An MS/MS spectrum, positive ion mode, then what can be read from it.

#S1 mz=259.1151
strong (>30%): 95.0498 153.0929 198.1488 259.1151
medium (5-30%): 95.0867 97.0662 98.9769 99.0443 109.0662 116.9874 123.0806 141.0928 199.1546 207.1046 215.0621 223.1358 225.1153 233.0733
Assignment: Ion formula C10H20NaO6+; adduct and structure open. Another ion of the same compound would help confirm this. Some main peaks are unassigned, so the spectrum may be mixed. Observed at 81 s.

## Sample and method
Source given for the study: environmental samples
Mass spectrometer: Q-Exactive
Preparation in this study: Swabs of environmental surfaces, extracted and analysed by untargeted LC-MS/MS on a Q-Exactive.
Material: environmental swab
Setting: human habitat
Study: MS Human Habitat Group 2
Tags: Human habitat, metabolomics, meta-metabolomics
